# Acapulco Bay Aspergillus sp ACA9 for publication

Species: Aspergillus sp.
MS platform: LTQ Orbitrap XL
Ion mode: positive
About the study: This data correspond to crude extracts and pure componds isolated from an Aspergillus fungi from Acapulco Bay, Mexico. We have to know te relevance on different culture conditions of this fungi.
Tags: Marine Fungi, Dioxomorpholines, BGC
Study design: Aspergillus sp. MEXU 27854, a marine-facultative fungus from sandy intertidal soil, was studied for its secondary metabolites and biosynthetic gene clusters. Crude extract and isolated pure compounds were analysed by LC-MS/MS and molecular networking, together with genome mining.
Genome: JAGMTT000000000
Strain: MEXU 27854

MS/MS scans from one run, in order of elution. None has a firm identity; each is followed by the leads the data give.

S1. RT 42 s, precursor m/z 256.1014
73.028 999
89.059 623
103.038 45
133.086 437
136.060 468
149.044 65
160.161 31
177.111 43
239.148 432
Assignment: Best ion formula, uncertain: C8H18NO8+. This spectrum alone may not be enough to confirm it. Confidence 0.75.
Fragment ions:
73.028: C3H5O2+
89.059: C4H9O2+
103.038: C4H7O3+
133.086: C6H13O3+
149.044: C5H9O5+

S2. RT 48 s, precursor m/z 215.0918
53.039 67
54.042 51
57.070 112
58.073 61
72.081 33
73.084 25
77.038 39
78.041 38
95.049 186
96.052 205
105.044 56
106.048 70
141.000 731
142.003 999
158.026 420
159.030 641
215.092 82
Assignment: Losses from the precursor: C4H8 to 159.030. Small ions: 105.044 C6H5N2+, 95.049 C6H7O+, 57.070 C4H9+, 53.039 C4H5+.

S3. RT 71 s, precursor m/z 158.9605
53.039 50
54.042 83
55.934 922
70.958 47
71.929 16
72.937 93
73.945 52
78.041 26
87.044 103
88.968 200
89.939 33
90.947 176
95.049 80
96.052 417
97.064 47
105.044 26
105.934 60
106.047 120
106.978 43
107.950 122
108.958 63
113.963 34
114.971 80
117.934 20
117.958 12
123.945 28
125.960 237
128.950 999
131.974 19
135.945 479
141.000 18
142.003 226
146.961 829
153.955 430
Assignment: Likely inorganic or metal-containing ion. Confidence 0.80.

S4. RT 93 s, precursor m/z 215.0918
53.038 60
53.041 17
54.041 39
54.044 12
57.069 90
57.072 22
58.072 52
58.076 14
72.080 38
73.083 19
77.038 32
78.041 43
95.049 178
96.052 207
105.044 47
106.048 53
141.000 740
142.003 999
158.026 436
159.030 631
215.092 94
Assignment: Losses from the precursor: C4H8 to 159.030. Small ions: 95.049 C6H7O+.

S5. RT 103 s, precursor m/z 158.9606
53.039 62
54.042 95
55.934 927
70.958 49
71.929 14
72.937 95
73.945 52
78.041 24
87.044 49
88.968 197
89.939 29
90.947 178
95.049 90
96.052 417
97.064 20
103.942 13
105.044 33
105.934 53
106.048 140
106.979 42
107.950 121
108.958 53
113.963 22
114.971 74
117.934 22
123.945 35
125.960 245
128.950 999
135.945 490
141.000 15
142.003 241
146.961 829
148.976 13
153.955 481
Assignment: Likely inorganic or metal-containing ion. Confidence 0.80.

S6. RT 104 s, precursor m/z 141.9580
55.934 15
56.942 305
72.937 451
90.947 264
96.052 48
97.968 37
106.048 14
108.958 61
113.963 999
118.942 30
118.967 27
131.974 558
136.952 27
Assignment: Likely inorganic or metal-containing ion. Confidence 0.80.

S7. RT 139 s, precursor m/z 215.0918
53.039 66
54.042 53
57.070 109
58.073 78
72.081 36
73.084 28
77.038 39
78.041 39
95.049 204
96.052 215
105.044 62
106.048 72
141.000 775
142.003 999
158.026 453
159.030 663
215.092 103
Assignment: Losses from the precursor: C4H8 to 159.030. Small ions: 105.044 C6H5N2+, 95.049 C6H7O+, 57.070 C4H9+, 53.039 C4H5+.

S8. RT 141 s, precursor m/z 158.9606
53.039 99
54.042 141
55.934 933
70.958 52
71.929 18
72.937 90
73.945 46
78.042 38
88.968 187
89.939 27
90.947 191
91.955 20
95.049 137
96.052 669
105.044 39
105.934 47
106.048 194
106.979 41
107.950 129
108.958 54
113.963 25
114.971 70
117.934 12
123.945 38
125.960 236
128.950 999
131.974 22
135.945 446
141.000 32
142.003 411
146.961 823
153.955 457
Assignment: Likely inorganic or metal-containing ion. Confidence 0.80.
